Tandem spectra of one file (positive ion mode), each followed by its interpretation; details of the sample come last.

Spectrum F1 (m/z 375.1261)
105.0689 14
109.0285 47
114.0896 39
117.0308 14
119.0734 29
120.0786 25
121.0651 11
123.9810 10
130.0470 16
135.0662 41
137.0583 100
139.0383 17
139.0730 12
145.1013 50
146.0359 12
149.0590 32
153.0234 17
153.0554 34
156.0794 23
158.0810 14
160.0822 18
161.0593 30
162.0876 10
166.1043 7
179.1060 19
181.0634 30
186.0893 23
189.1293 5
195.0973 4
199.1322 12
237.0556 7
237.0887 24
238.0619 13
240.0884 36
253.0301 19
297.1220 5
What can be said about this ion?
Fragments with one fitting formula: 158.0810 C7H12NO3+, 139.0383 C7H7O3+, 135.0662 C6H7N4+, 105.0689 C8H9+. No confident formula. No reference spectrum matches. It comes off at 219 s.

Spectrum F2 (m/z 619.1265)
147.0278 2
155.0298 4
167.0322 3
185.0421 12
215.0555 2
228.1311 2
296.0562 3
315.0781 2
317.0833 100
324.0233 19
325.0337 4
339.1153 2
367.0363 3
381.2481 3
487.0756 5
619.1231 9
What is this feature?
[M+Na]+ of C26H28O16; a weak lead is Quercetin 3-sambubioside, O=c1c(OC2OC(CO)C(O)C(O)C2OC2OCC(O)C(O)C2O)c(-c2ccc(O)c(O)c2)oc2cc(O)cc(O)c12 or something close to it. Likely class: Flavonoids. Confidence 0.51. It comes off at 232 s.
Assigned peaks: 185.0421 C6H10NaO5+; 317.0833 C11H18NaO9+; 324.0233 C15H9NaO7+•; 619.1231 precursor
Chance of each structure for C26H28O16 [M+Na]+: Quercetin 3-sambubioside, O=c1c(OC2OC(CO)C(O)C(O)C2OC2OCC(O)C(O)C2O)c(-c2ccc(O)c(O)c2)oc2cc(O)cc(O)c12: 0.29; Quercetin-3-O-vicianoside, O=c1c(OC2OC(COC3OCC(O)C(O)C3O)C(O)C(O)C2O)c(-c2ccc(O)c(O)c2)oc2cc(O)cc(O)c12: 0.05; other: 0.66

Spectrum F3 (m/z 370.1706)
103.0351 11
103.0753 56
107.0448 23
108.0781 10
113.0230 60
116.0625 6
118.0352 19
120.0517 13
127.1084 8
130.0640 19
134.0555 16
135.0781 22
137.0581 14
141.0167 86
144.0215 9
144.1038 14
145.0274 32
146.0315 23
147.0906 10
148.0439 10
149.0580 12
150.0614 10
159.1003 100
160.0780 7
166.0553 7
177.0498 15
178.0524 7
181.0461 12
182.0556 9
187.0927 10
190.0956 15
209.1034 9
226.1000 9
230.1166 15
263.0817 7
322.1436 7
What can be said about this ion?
Fragments with one fitting formula: 147.0906 C9H11N2+, 130.0640 C9H8N+, 113.0230 C5H5O3+, 103.0753 C5H11O2+. Possible markers: 130.0640 (indole methylene). No confident formula. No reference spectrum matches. It comes off at 219 s.

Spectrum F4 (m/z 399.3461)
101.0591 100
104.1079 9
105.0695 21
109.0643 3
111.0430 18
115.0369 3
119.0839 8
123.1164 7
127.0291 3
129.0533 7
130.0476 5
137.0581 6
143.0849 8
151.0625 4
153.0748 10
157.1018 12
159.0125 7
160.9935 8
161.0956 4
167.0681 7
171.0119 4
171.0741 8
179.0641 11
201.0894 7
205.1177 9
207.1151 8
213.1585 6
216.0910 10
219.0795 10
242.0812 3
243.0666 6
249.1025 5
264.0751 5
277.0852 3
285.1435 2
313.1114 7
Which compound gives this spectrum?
Ion C24H47O4+, likely [M+H]+ of C24H46O4; structure open. Likely class: Fatty Acyls. Confidence 0.79. It comes off at 241 s.
Assigned peaks: 101.0591 C5H9O2+; 105.0695 C8H9+; 111.0430 C6H7O2+; 123.1164 C9H15+; 129.0533 C6H9O3+; 137.0581 C8H9O2+; 143.0849 C11H11+; 161.0956 C11H13O+
Chance of each structure for C24H46O4 [M+H]+: bis(7-methyloctyl) hexanedioate, CC(C)CCCCCCOC(=O)CCCCC(=O)OCCCCCCC(C)C: 0.06; 6-octadecoxy-6-oxohexanoic acid, CCCCCCCCCCCCCCCCCCOC(=O)CCCCC(=O)O: 0.04; dinonyl hexanedioate, CCCCCCCCCOC(=O)CCCCC(=O)OCCCCCCCCC: 0.03; other: 0.87

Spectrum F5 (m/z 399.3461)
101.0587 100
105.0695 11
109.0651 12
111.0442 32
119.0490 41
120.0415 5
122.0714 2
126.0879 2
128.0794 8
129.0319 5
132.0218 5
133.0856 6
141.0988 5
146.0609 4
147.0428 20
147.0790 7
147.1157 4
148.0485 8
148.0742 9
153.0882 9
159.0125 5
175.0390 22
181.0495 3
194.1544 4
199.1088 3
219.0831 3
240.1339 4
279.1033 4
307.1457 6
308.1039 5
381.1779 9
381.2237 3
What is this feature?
Ion C24H47O4+, likely [M+H]+ of C24H46O4; structure open. Likely class: Fatty Acyls. Confidence 0.74. It comes off at 221 s.
Assigned peaks: 101.0587 C5H9O2+; 105.0695 C8H9+; 109.0651 C7H9O+; 111.0442 C6H7O2+; 119.0490 C8H7O+; 147.0790 C10H11O+; 147.1157 C11H15+
Chance of each structure for C24H46O4 [M+H]+: bis(7-methyloctyl) hexanedioate, CC(C)CCCCCCOC(=O)CCCCC(=O)OCCCCCCC(C)C: 0.13; dinonyl hexanedioate, CCCCCCCCCOC(=O)CCCCC(=O)OCCCCCCCCC: 0.07; 6-octadecoxy-6-oxohexanoic acid, CCCCCCCCCCCCCCCCCCOC(=O)CCCCC(=O)O: 0.06; 6-O-decyl 1-O-octyl hexanedioate, CCCCCCCCCCOC(=O)CCCCC(=O)OCCCCCCCC: 0.03; 6-(16-methylheptadecoxy)-6-oxohexanoic acid, CC(C)CCCCCCCCCCCCCCCOC(=O)CCCCC(=O)O: 0.03; other: 0.68

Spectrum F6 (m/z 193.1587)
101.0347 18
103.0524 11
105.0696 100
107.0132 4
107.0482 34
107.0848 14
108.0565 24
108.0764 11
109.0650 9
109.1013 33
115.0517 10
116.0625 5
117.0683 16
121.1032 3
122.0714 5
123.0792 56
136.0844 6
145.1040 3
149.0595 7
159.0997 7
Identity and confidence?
Ion C13H21O+, likely [M+H]+ of C13H20O; structure open. Confidence 0.79. It comes off at 234 s.
Assigned peaks: 105.0696 C8H9+ loss of C5H12O; 107.0482 C7H7O+ loss of C6H14; 107.0848 C8H11+ loss of C5H10O; 108.0565 C7H8O+•; 109.0650 C7H9O+ loss of C6H12; 109.1013 C8H13+ loss of C5H8O; 123.0792 C8H11O+ loss of C5H10

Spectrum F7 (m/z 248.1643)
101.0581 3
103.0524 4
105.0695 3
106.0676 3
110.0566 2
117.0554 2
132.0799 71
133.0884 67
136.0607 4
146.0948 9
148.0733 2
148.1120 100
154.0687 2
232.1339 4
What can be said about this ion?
Ion C15H22NO2+, likely [M+H]+ of C15H21NO2; structure open. Confidence 0.85. It comes off at 221 s.
Assigned peaks: 132.0799 C9H10N+ loss of C6H12O2; 146.0948 C10H12N+ loss of C5H10O2; 148.1120 C10H14N+ loss of C5H8O2

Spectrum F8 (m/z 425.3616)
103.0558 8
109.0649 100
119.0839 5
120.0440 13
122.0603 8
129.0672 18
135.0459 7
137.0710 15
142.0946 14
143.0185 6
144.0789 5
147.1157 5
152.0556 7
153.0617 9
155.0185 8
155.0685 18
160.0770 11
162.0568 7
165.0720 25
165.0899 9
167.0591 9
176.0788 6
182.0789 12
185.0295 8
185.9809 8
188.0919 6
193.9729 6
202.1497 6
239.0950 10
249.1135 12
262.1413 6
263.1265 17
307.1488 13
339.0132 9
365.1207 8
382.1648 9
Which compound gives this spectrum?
Tentatively DINCH, CC(C)CCCCCCOC(=O)C1CCCCC1C(=O)OCCCCCCC(C)C (C26H48O4, [M+H]+). Some main peaks are unassigned, so the spectrum may be mixed. It comes off at 243 s.

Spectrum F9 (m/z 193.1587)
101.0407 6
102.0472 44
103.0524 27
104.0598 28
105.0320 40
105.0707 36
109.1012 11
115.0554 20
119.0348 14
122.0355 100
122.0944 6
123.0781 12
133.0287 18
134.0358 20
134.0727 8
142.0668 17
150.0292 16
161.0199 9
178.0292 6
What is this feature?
Tentative composition C13H21O+. A better scan would help confirm this. Some main peaks are unassigned, so the spectrum may be mixed. It comes off at 239 s.

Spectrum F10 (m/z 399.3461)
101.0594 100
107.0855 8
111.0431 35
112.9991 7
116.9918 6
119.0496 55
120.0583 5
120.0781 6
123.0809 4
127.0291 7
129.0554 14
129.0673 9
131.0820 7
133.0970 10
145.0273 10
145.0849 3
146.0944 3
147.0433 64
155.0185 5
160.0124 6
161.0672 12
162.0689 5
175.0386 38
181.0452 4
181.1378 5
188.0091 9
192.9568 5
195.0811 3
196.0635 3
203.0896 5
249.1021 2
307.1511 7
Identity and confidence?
Ion C24H47O4+, likely [M+H]+ of C24H46O4; structure open. It comes off at 222 s.

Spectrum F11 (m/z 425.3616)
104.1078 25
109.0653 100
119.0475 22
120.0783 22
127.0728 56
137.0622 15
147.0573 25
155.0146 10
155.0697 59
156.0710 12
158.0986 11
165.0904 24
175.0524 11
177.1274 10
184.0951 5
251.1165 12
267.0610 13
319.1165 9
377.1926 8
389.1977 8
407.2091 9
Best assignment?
Tentative composition C26H49O4+. It comes off at 240 s.

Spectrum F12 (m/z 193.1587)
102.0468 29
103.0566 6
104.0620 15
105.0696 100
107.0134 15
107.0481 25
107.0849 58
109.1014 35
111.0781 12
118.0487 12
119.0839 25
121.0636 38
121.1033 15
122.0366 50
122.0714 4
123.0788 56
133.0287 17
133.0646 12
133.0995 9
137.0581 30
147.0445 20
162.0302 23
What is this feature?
Tentative composition C13H21O+. It comes off at 237 s.

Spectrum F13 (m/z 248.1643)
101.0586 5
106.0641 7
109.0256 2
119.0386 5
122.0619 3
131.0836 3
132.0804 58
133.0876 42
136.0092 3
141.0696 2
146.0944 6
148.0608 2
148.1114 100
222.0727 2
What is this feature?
Ion C15H22NO2+, likely [M+H]+ of C15H21NO2; structure open. Confidence 0.84. It comes off at 221 s.
Assigned peaks: 101.0586 C5H9O2+ loss of C10H13N; 106.0641 C7H8N+ loss of C8H14O2; 132.0804 C9H10N+ loss of C6H12O2; 148.1114 C10H14N+ loss of C5H8O2

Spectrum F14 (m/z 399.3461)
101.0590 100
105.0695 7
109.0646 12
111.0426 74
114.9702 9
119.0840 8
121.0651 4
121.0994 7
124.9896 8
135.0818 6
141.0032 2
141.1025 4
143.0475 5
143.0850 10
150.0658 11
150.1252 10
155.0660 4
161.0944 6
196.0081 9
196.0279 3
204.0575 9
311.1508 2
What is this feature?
Tentative composition C24H47O4+. Likely class: Fatty Acyls. Confidence 0.90. It comes off at 240 s.
Assigned peaks: 101.0590 C5H9O2+; 105.0695 C8H9+; 109.0646 C7H9O+; 111.0426 C6H7O2+; 119.0840 C9H11+; 143.0850 C11H11+; 161.0944 C11H13O+
Chance of each structure for C24H46O4 [M+H]+: bis(7-methyloctyl) hexanedioate, CC(C)CCCCCCOC(=O)CCCCC(=O)OCCCCCCC(C)C: 0.14; 6-octadecoxy-6-oxohexanoic acid, CCCCCCCCCCCCCCCCCCOC(=O)CCCCC(=O)O: 0.07; dinonyl hexanedioate, CCCCCCCCCOC(=O)CCCCC(=O)OCCCCCCCCC: 0.06; 6-(16-methylheptadecoxy)-6-oxohexanoic acid, CC(C)CCCCCCCCCCCCCCCOC(=O)CCCCC(=O)O: 0.04; 6-O-decyl 1-O-octyl hexanedioate, CCCCCCCCCCOC(=O)CCCCC(=O)OCCCCCCCC: 0.03; other: 0.66

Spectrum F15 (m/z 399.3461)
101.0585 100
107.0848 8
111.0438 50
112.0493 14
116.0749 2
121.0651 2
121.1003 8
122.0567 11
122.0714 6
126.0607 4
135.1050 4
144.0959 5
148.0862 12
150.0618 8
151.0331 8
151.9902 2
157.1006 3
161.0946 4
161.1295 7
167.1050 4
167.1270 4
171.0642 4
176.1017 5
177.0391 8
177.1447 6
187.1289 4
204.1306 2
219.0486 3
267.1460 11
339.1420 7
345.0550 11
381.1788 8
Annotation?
Ion C24H47O4+, likely [M+H]+ of C24H46O4; structure open. Likely class: Fatty Acyls. Confidence 0.79. It comes off at 244 s.
Assigned peaks: 101.0585 C5H9O2+; 107.0848 C8H11+; 111.0438 C6H7O2+
Chance of each structure for C24H46O4 [M+H]+: bis(7-methyloctyl) hexanedioate, CC(C)CCCCCCOC(=O)CCCCC(=O)OCCCCCCC(C)C: 0.18; dinonyl hexanedioate, CCCCCCCCCOC(=O)CCCCC(=O)OCCCCCCCCC: 0.05; 6-octadecoxy-6-oxohexanoic acid, CCCCCCCCCCCCCCCCCCOC(=O)CCCCC(=O)O: 0.05; 6-(16-methylheptadecoxy)-6-oxohexanoic acid, CC(C)CCCCCCCCCCCCCCCOC(=O)CCCCC(=O)O: 0.03; 6-O-decyl 1-O-octyl hexanedioate, CCCCCCCCCCOC(=O)CCCCC(=O)OCCCCCCCC: 0.03; other: 0.66

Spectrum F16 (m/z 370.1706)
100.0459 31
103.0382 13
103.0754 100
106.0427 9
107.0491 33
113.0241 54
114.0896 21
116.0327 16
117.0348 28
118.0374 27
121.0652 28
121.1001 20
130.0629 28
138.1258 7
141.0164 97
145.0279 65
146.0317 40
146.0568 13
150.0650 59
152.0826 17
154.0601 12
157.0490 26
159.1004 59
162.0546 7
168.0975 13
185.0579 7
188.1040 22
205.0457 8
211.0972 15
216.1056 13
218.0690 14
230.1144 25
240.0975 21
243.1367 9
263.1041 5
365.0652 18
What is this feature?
Fragments with one fitting formula: 159.1004 C8H15O3+, 157.0490 C7H9O4+, 154.0601 C6H8N3O2+, 150.0650 C7H8N3O+, 107.0491 C7H7O+, 103.0754 C5H11O2+, 103.0382 C4H7O3+. No confident formula. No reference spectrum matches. It comes off at 219 s.

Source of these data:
Sample origin: Oldenlandia diffusa
Acquired on: 6545 Q-TOF LC/MS
Study design: Herbal medicine extract of Oldenlandia diffusa (BHSSC) was prepared with 50% ethanol and profiled by LC-Q-TOF in positive ion mode. Five replicate data-dependent acquisition runs are provided with no comparison groups.
Preparation in this study: 50% ethanol extract; LC-Q-TOF (Agilent 6545), positive ion mode, data-dependent acquisition.
Sample: extract: 50% ethanol; material: herbal medicine (traditional Chinese medicine) extract
Dataset: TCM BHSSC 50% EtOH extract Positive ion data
